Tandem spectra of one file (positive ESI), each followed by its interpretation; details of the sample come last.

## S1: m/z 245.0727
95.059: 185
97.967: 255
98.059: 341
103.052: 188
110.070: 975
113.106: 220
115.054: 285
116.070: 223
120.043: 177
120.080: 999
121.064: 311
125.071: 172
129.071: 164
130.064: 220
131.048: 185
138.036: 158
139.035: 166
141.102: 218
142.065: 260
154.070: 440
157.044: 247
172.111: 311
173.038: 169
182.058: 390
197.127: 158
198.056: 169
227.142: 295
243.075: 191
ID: Fragments with one fitting formula: 116.070 C5H10NO2+. Observed at 2.3 min.

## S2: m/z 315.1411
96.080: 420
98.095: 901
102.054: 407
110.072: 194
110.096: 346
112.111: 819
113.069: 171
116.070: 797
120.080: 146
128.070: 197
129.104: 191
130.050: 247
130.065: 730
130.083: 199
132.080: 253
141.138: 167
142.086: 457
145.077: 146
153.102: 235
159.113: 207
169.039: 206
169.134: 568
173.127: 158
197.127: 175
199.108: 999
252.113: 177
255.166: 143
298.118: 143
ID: Formula candidates: C16H19N4O3+ (score 0.30, explains 96%). Fragments with one fitting formula: 141.138 C8H17N2+, 116.070 C5H10NO2+, 112.111 C7H14N+, 102.054 C4H8NO2+, 98.095 C6H12N+. Observed at 2.3 min.

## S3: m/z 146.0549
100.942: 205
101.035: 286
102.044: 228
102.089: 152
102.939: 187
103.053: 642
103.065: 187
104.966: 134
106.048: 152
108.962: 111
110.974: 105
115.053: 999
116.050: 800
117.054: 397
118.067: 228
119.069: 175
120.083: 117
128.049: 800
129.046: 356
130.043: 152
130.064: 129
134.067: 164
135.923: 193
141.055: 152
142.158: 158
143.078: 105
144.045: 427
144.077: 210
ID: Unknown. Observed at 3.6 min.

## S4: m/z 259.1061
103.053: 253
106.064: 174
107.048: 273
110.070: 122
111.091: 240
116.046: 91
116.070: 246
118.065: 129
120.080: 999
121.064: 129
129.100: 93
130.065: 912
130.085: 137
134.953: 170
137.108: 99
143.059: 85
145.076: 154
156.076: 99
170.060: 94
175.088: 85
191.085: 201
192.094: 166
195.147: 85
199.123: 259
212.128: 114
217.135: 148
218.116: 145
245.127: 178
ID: The ion is C14H15N2O3+. This scan alone may not settle the call. (p = 0.92). Observed at 3.7 min.
Annotated peaks: 170.060 C11H8NO+; 145.076 C9H9N2+; 143.059 C9H7N2+; 130.065 C9H8N+; 121.064 C8H9O+; 118.065 C8H8N+; 116.070 C5H10NO2+; 111.091 C6H11N2+; 107.048 C7H7O+; 106.064 C7H8N+; 103.053 C8H7+

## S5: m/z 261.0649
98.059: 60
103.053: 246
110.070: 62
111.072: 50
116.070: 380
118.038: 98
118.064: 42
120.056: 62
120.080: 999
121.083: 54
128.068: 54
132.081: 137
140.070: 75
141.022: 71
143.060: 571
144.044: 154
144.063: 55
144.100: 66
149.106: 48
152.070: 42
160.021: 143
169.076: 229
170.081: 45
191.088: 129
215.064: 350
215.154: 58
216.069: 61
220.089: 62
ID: Formula candidates: C13H13N2O2S+ (score 0.08, explains 79%). Fragments with one fitting formula: 116.070 C5H10NO2+. Observed at 4.2 min.

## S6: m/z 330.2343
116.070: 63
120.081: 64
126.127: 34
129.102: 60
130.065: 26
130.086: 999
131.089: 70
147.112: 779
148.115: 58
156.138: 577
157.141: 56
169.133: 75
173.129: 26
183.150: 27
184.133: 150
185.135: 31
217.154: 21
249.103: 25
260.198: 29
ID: Best ion formula, uncertain: C16H32N3O4+. (p = 0.63). Observed at 4.4 min.
Annotated peaks: 184.133 C10H18NO2+; 169.133 C9H17N2O+; 156.138 C9H18NO+; 147.112 C6H15N2O2+; 130.086 C6H12NO2+; 129.102 C6H13N2O+; 116.070 C5H10NO2+

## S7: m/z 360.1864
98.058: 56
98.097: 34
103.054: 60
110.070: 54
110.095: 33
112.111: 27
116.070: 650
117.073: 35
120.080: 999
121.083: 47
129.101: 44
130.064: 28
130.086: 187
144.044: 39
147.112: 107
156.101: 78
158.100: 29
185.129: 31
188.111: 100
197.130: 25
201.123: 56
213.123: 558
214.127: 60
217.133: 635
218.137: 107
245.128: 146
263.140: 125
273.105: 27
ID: Likely Phe-Pro-Pro, NC(Cc1ccccc1)C(=O)N1CCCC1C(=O)N1CCCC1C(=O)O or a close isomer (C19H25N3O4, [M+H]+). Class: Polypeptides. (p = 0.73). Observed at 4.6 min.
Candidates for C19H25N3O4 [M+H]+, with the chance of each: 73% Phe-Pro-Pro, NC(Cc1ccccc1)C(=O)N1CCCC1C(=O)N1CCCC1C(=O)O; 27% other
Annotated peaks: 245.128 C14H17N2O2+; 217.133 C13H17N2O+; 213.123 C10H17N2O3+; 201.123 C9H17N2O3+; 156.101 C8H14NO2+; 147.112 C6H15N2O2+; 130.086 C6H12NO2+; 129.101 C6H13N2O+; 116.070 C5H10NO2+; 110.070 C5H8N3+; 103.054 C8H7+; 98.058 C5H8NO+

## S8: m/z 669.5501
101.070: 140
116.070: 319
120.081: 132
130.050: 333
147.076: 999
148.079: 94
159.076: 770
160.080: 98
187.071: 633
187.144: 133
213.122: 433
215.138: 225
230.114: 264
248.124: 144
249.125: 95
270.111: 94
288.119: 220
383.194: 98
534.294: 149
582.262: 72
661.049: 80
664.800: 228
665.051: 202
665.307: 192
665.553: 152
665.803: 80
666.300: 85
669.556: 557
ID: Fragments with one fitting formula: 116.070 C5H10NO2+, 101.070 C4H9N2O+. Observed at 4.9 min.

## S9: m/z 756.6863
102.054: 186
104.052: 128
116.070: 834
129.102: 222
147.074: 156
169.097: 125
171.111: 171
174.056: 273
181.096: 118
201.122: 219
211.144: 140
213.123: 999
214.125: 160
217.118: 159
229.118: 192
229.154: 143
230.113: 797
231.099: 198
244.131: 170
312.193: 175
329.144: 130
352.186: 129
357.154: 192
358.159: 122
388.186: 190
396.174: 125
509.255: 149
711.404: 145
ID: Fragments with one fitting formula: 116.070 C5H10NO2+, 102.054 C4H8NO2+. Observed at 5.0 min.

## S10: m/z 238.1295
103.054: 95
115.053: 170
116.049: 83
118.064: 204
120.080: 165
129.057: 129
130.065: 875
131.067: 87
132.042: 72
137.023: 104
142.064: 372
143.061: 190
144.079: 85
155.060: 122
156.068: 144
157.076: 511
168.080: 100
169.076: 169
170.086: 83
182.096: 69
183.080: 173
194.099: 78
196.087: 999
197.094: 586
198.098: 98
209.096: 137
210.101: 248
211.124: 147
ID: Formula candidates: C15H16N3+ (score 0.59, explains 90%). If right, neutral C15H15N3, [M+H]+. Under C15H16N3+: peaks explained: 211.124 C14H15N2+, 210.101 C13H12N3+, 196.087 C12H10N3+, 182.096 C13H12N+, 169.076 C11H9N2+, 168.080 C12H10N+, 157.076 C10H9N2+, 155.060 C10H7N2+, 144.079 C10H10N+, 143.061 C9H7N2+, 142.064 C10H8N+, 130.065 C9H8N+, 118.064 C8H8N+, 116.049 C8H6N+, 115.053 C9H7+, 103.054 C8H7+. Observed at 5.1 min.

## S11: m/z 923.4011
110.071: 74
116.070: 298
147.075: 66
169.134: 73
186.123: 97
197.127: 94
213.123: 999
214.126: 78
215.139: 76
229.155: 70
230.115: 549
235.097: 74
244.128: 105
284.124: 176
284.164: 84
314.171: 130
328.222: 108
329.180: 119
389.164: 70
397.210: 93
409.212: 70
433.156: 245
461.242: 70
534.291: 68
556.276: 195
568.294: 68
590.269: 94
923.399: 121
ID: Fragments with one fitting formula: 169.134 C9H17N2O+, 116.070 C5H10NO2+. Observed at 5.1 min.

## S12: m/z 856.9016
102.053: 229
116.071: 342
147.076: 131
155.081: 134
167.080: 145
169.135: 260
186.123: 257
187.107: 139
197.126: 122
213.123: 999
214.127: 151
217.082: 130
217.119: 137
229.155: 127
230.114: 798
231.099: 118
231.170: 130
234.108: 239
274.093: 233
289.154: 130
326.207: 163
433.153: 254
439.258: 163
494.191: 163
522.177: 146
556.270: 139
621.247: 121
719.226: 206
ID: Fragments with one fitting formula: 116.071 C5H10NO2+, 102.053 C4H8NO2+. Observed at 5.1 min.

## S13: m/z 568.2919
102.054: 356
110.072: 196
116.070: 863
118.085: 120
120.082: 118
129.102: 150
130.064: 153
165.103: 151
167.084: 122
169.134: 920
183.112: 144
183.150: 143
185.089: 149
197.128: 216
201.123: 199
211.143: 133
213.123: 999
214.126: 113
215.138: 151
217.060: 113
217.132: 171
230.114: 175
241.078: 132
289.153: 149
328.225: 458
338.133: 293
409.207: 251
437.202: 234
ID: Ion C26H42N5O9+, likely [M+H]+ of C26H41N5O9; structure open. This scan alone may not settle the call. (p = 0.75). Observed at 5.2 min.
Annotated peaks: 338.133 C15H20N3O6+; 289.153 C16H21N2O3+; 217.132 C13H17N2O+; 217.060 C11H9N2O3+; 215.138 C10H19N2O3+; 213.123 C10H17N2O3+; 211.143 C11H19N2O2+; 201.123 C9H17N2O3+; 197.128 C10H17N2O2+; 183.150 C10H19N2O+; 183.112 C9H15N2O2+; 169.134 C9H17N2O+; 167.084 C13H11+; 165.103 C9H13N2O+; 130.064 C9H8N+; 129.102 C6H13N2O+; 118.085 C5H12NO2+; 116.070 C5H10NO2+; 110.072 C5H8N3+; 102.054 C4H8NO2+

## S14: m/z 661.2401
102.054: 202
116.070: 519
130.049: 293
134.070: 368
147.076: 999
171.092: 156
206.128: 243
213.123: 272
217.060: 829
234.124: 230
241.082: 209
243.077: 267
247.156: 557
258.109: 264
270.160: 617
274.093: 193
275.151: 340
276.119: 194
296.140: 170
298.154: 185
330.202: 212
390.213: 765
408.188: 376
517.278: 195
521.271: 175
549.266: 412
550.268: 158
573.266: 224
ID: Fragments with one fitting formula: 116.070 C5H10NO2+, 102.054 C4H8NO2+. Observed at 5.3 min.

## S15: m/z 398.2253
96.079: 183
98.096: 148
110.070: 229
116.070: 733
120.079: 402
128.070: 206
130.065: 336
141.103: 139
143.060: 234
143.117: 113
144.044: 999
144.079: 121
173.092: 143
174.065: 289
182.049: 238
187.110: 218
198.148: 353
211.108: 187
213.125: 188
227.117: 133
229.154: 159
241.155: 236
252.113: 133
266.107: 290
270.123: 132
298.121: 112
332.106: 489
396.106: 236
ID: Fragments with one fitting formula: 116.070 C5H10NO2+, 98.096 C6H12N+. Observed at 5.3 min.

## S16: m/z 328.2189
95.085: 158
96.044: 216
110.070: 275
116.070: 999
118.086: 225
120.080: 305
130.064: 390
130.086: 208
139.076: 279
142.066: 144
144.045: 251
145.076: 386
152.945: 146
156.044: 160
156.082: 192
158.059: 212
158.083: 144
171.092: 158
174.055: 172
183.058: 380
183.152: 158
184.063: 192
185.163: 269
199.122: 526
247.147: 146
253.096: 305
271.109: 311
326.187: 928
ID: Best ion formula, uncertain: C16H30N3O4+. The call may need more than this one scan. (p = 0.60). Observed at 5.4 min.
Candidates for C16H29N3O4 [M+H]+, with the chance of each: 16% Diprotin B, CC(C)CC(NC(=O)C1CCCN1C(=O)C(N)C(C)C)C(=O)O; 14% CCC(C)C(NC(=O)C1CCCN1C(=O)C(N)C(C)C)C(=O)O; 70% other
Annotated peaks: 199.122 C13H15N2+; 185.163 C10H21N2O+; 174.055 C10H8NO2+; 171.092 C11H11N2+; 158.059 C10H8NO+; 156.082 C11H10N+; 156.044 C10H6NO+; 145.076 C9H9N2+; 144.045 C9H6NO+; 139.076 C8H11O2+; 130.086 C6H12NO2+; 130.064 C9H8N+; 118.086 C5H12NO2+; 116.070 C5H10NO2+; 110.070 C5H8N3+; 96.044 C5H6NO+; 95.085 C7H11+

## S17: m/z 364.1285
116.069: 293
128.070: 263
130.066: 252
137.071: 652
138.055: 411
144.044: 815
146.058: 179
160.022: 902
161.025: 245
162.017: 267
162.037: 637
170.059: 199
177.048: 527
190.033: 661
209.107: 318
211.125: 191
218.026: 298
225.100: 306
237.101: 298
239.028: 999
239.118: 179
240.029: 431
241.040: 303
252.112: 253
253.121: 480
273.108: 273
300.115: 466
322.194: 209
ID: Formula candidates: C17H22N3O4S+ (score 0.48, explains 93%). Mass differences fit CH2O2 + H2O to 300.115. Fragments with one fitting formula: 116.069 C5H10NO2+. Observed at 5.5 min.

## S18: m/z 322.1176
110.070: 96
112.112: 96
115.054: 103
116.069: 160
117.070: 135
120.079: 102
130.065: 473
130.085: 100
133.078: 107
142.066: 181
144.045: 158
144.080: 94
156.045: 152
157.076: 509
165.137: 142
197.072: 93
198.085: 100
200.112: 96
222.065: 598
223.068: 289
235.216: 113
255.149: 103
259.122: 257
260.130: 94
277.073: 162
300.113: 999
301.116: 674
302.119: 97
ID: Fragments with one fitting formula: 116.069 C5H10NO2+, 112.112 C7H14N+. Observed at 5.5 min.

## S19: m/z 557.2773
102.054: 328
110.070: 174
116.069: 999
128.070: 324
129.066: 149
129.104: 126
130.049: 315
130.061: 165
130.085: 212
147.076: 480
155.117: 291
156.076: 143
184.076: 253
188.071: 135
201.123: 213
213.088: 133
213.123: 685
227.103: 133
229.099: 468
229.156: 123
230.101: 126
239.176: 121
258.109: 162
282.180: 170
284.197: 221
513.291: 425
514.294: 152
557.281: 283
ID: Mass differences fit CO2 to 513.291. Fragments with one fitting formula: 116.069 C5H10NO2+, 102.054 C4H8NO2+. Observed at 5.5 min.

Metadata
Source: Photorhabdus or Xenorhabdus
Mass spectrometer: impact
Preparation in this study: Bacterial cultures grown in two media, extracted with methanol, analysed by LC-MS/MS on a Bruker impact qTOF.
Extract: methanol
Material: bacterial culture extract
Method: Bruker impact qTOF LC-MS/MS
Project: PhotoXeno Thai screen
